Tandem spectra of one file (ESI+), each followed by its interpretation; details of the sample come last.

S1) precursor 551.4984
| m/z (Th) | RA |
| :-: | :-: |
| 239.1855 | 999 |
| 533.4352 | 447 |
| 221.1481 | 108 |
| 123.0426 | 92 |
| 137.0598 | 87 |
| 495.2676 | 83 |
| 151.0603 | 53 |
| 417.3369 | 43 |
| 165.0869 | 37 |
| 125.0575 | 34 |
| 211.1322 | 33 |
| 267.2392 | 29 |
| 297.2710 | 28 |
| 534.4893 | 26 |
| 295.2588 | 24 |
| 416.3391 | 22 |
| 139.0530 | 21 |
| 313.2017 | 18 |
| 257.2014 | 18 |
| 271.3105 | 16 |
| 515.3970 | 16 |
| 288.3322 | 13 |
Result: The ion is C35H67O4+. This scan alone may not settle the call. RT = 25.6 min

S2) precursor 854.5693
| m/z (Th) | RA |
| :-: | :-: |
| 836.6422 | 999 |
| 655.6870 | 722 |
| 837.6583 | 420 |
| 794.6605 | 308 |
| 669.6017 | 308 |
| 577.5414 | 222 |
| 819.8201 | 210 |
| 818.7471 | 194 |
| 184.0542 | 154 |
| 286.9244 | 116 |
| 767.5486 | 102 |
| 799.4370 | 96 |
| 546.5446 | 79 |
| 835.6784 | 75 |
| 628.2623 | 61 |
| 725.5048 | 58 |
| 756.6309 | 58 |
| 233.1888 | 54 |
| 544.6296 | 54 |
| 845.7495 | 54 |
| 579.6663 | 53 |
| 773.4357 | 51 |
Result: Best ion formula, uncertain: C43H85NO13P+. This scan alone may not settle the call. Some main peaks are unassigned, so the spectrum may be mixed. RT = 25.6 min

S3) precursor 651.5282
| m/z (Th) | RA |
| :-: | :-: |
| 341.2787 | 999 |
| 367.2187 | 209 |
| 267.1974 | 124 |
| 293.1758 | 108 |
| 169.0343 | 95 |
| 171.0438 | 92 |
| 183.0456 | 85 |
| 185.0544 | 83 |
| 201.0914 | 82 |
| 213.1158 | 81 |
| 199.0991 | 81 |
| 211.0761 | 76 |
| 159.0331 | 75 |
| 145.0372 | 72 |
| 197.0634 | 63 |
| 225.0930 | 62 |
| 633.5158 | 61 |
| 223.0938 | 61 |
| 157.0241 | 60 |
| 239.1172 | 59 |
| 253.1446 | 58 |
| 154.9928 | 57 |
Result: The ion is C43H71O4+. This scan alone may not settle the call. Some main peaks are unassigned, so the spectrum may be mixed. RT = 25.7 min

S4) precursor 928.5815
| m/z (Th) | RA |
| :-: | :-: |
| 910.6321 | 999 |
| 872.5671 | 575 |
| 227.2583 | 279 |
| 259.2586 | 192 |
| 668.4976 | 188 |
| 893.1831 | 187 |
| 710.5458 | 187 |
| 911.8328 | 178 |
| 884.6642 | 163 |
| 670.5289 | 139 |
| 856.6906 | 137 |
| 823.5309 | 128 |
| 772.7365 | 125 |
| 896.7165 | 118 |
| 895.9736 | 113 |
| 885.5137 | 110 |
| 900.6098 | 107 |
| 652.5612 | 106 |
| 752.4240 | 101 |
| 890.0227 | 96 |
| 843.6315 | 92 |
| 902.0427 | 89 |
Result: Best ion formula, uncertain: C49H87NO13P+. RT = 25.7 min

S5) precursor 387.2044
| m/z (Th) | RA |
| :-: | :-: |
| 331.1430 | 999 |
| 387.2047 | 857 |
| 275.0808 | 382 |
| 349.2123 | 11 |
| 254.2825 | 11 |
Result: Best ion formula, uncertain: C24H32ClO2+. This scan alone may not settle the call. RT = 25.7 min.
Possible structures for C24H31ClO2 [M+H]+ (probability): CC(C)(C)C1=CC(=C2C=C(C(C)(C)C)C(=O)C(C(C)(C)C)=C2)C=C(Cl)C1=O 0.31; other 0.69
Assigned peaks: m/z 387.2047 C24H32ClO2+ precursor; m/z 331.1430 C20H24ClO2+; m/z 275.0808 C16H16ClO2+

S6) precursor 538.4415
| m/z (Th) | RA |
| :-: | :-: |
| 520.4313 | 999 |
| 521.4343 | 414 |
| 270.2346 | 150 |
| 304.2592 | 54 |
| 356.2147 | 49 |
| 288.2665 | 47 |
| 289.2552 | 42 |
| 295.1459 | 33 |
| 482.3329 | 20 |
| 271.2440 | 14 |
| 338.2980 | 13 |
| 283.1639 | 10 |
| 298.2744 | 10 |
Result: Best ion formula, uncertain: C32H60NO5+. This scan alone may not settle the call. RT = 25.8 min.
Assigned peaks: m/z 520.4313 C32H58NO4+; m/z 288.2665 C20H34N+

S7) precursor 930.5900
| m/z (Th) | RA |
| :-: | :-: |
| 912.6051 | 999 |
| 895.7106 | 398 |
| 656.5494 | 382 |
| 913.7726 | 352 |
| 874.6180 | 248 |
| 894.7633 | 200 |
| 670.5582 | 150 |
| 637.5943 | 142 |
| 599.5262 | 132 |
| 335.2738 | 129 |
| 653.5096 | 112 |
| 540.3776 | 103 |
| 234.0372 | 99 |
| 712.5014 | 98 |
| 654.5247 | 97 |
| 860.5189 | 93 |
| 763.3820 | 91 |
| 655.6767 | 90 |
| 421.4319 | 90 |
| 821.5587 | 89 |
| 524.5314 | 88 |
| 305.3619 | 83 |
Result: Best ion formula, uncertain: C49H87NO13P+. What was isolated is the M+2 isotope of that ion. RT = 25.8 min

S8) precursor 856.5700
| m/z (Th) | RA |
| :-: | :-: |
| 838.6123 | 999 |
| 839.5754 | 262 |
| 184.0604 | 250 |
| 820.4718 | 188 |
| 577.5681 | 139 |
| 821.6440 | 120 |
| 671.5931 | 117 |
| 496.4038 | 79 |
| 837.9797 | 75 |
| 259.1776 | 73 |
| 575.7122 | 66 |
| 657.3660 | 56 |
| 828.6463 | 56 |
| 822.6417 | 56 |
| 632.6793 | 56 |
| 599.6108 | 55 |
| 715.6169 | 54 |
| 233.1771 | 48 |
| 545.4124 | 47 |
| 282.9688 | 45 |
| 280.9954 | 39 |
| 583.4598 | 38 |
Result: Best ion formula, uncertain: C43H85NO13P+. What was isolated is the M+2 isotope of that ion. RT = 25.8 min

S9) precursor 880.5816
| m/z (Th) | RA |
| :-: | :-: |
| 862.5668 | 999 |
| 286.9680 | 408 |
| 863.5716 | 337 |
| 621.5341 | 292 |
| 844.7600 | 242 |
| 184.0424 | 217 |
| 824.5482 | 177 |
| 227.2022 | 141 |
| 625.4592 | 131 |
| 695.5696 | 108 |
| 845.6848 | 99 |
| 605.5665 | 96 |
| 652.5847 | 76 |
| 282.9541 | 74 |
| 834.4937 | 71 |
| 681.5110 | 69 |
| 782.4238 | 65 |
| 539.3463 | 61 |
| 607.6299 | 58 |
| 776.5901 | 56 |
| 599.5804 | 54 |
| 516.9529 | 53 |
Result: Best ion formula, uncertain: C45H87NO13P+. This ion alone may not settle the call. RT = 25.8 min

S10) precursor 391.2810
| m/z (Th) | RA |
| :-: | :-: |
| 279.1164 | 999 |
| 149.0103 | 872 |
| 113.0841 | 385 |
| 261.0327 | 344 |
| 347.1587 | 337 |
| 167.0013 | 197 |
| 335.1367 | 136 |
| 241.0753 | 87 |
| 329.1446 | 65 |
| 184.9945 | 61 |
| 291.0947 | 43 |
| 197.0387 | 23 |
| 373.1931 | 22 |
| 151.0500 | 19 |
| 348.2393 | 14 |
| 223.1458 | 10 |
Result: Best ion formula, uncertain: C24H39O4+. This scan alone may not settle the call. Some main peaks are unassigned, so the spectrum may be mixed. RT = 25.9 min

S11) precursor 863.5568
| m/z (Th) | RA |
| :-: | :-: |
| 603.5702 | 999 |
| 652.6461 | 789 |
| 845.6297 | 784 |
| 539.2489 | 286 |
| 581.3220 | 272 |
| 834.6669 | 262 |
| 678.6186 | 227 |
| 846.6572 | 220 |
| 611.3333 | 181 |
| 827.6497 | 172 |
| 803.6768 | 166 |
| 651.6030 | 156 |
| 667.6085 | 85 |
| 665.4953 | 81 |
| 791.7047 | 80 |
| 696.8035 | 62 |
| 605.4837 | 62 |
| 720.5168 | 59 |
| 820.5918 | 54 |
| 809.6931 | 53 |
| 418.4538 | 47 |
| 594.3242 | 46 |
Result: Best ion formula, uncertain: C45H84O13P+. This scan alone may not settle the call. Some main peaks are unassigned, so the spectrum may be mixed. RT = 25.9 min

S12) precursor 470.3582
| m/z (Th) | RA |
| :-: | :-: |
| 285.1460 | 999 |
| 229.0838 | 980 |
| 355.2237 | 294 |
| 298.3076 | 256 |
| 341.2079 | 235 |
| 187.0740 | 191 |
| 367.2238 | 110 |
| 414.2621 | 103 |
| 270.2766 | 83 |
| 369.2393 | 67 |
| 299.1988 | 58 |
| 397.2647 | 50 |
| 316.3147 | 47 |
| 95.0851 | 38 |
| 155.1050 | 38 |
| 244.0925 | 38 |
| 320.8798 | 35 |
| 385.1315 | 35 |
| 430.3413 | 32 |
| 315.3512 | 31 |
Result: The ion is C30H48NO3+. This scan alone may not settle the call. RT = 25.9 min.
Assigned peaks: m/z 369.2393 C24H33O3+; m/z 355.2237 C23H31O3+; m/z 341.2079 C22H29O3+; m/z 299.1988 C20H27O2+; m/z 298.3076 C19H40NO+; m/z 285.1460 C18H21O3+; m/z 270.2766 C17H36NO+; m/z 229.0838 C14H13O3+; m/z 187.0740 C12H11O2+

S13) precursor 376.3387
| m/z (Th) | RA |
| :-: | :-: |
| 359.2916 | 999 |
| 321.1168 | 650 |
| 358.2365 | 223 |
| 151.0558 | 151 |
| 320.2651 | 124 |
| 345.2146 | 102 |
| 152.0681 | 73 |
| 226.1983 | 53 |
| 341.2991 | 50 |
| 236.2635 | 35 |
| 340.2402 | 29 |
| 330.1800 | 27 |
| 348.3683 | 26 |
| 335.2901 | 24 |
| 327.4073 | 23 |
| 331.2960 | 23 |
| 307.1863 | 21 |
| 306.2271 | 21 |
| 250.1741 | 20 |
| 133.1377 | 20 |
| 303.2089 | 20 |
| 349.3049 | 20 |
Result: Best ion formula, uncertain: C21H46NO4+. This scan alone may not settle the call. Some main peaks are unassigned, so the spectrum may be mixed. RT = 26.0 min

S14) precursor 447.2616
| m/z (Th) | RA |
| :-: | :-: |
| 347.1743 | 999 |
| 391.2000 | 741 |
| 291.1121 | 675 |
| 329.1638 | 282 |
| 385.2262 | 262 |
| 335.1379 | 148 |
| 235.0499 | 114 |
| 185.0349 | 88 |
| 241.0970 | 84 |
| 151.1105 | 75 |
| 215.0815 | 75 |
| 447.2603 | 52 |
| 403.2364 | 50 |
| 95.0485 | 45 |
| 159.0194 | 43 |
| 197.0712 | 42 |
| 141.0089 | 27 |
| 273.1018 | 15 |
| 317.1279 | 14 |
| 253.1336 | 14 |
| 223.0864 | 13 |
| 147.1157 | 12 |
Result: Best ion formula, uncertain: C26H40O4P+. RT = 26.0 min.
Assigned peaks: m/z 447.2603 C26H40O4P+ precursor; m/z 403.2364 C24H36O3P+; m/z 391.2000 C22H32O4P+; m/z 347.1743 C20H28O3P+; m/z 335.1379 C18H24O4P+; m/z 291.1121 C16H20O3P+; m/z 241.0970 C12H18O3P+; m/z 235.0499 C12H12O3P+; m/z 215.0815 C10H16O3P+; m/z 185.0349 C8H10O3P+; m/z 159.0194 C6H8O3P+; m/z 151.1105 C10H15O+; m/z 95.0485 C6H7O+

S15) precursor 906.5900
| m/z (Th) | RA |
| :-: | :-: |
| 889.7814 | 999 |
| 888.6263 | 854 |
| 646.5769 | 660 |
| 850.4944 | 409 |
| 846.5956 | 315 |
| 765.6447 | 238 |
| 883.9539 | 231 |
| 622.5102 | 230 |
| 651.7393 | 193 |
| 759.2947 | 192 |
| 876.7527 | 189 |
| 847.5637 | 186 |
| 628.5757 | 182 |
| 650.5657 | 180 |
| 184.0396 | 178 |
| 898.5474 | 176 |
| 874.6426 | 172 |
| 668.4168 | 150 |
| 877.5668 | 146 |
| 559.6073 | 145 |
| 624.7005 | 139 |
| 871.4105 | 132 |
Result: Best ion formula, uncertain: C47H87NO13P+. What was isolated is the M+2 isotope of that ion. RT = 26.1 min

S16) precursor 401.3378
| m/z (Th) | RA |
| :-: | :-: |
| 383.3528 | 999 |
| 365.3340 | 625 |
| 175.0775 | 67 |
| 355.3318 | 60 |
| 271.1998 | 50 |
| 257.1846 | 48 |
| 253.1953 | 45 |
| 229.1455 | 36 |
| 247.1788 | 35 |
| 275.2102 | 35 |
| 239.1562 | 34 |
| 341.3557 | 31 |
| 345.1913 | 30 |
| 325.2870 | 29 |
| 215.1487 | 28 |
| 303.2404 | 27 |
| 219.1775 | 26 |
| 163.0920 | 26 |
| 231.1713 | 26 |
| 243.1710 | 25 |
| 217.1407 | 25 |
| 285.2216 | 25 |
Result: The ion is C27H45O2+. This scan alone may not settle the call. Some main peaks are unassigned, so the spectrum may be mixed. RT = 26.1 min

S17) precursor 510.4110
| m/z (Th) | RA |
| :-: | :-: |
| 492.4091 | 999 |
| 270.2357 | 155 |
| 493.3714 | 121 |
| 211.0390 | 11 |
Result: Best ion formula, uncertain: C30H56NO5+. This scan alone may not settle the call. RT = 26.2 min

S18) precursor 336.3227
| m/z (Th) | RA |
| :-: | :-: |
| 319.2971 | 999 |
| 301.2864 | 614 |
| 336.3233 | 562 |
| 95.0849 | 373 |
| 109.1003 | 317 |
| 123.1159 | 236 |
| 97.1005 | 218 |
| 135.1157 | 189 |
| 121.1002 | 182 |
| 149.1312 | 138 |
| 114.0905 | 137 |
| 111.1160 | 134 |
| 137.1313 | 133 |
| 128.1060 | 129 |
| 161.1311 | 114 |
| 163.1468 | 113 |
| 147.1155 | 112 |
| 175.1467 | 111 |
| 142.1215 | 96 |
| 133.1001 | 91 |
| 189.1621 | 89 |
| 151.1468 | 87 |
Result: Tentatively the lipid FA 22:2 amide (C22H41NO, [M+H]+). RT = 26.2 min.
Assigned peaks: m/z 336.3233 C22H42NO+ precursor; m/z 319.2971 C22H39O+; m/z 301.2864 C22H37+; m/z 175.1467 C13H19+; m/z 163.1468 C12H19+; m/z 161.1311 C12H17+; m/z 151.1468 C11H19+; m/z 149.1312 C11H17+; m/z 147.1155 C11H15+; m/z 142.1215 C8H16NO+; m/z 137.1313 C10H17+; m/z 135.1157 C10H15+; m/z 133.1001 C10H13+; m/z 128.1060 C7H14NO+; m/z 123.1159 C9H15+; m/z 121.1002 C9H13+; m/z 114.0905 C6H12NO+; m/z 111.1160 C8H15+; m/z 109.1003 C8H13+; m/z 97.1005 C7H13+; m/z 95.0849 C7H11+

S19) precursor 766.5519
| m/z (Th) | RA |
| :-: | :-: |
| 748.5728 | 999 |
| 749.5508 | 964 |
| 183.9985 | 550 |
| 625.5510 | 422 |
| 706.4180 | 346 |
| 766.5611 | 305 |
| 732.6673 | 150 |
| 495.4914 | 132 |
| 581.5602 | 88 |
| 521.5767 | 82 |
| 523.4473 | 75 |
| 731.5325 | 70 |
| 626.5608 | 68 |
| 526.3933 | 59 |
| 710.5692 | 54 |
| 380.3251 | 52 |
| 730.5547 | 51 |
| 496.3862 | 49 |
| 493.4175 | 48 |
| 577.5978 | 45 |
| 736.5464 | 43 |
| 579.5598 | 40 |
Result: Best ion formula, uncertain: C40H81NO10P+. This scan alone may not settle the call. RT = 26.2 min.
Assigned peaks: m/z 766.5611 C40H81NO10P+ precursor; m/z 626.5608 C38H77NO3P+; m/z 380.3251 C20H47NO3P+; m/z 183.9985 C3H7NO6P+

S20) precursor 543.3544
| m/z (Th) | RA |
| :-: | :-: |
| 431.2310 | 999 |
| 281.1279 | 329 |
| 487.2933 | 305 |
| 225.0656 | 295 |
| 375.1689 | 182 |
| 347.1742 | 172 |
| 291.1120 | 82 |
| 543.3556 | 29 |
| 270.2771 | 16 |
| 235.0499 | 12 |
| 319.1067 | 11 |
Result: C33H52O4P+; most likely C33H51O4P as [M+H]+. No structure assigned. RT = 26.3 min.
Assigned peaks: m/z 543.3556 C33H52O4P+ precursor; m/z 487.2933 C29H44O4P+; m/z 431.2310 C25H36O4P+; m/z 375.1689 C21H28O4P+; m/z 347.1742 C20H28O3P+; m/z 291.1120 C16H20O3P+; m/z 281.1279 C15H22O3P+; m/z 225.0656 C11H14O3P+

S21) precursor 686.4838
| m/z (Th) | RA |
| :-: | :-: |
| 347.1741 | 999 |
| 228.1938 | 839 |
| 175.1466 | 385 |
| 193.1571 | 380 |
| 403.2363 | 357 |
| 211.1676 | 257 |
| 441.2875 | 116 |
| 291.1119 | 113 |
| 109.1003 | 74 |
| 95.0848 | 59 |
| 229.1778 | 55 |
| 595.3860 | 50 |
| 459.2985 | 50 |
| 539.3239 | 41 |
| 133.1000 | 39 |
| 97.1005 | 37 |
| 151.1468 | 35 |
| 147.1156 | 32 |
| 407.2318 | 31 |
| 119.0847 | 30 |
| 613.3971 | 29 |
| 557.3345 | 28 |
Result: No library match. No confident formula. By mass alone: 109.1003 C8H13+, 95.0848 C7H11+. RT = 26.3 min

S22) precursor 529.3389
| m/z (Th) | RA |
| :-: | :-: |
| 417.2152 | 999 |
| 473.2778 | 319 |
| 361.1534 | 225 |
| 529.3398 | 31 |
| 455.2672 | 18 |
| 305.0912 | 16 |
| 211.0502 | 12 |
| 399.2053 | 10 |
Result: Best ion formula, uncertain: C32H50O4P+. RT = 26.4 min.
Assigned peaks: m/z 529.3398 C32H50O4P+ precursor; m/z 473.2778 C28H42O4P+; m/z 417.2152 C24H34O4P+; m/z 361.1534 C20H26O4P+

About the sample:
Organism or sample type: Homo sapiens
Mass spectrometer: LTQ Orbitrap Velos
Preparation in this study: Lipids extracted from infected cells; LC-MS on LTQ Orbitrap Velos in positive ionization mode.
Treatment: icSARS-CoV infection
Method: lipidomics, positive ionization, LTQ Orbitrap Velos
Time: 24 h post-infection
Strain: 2B4
Material: cells
Dose: MOI 5
Study: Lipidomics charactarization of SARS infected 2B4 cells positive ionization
Tags: proteomics
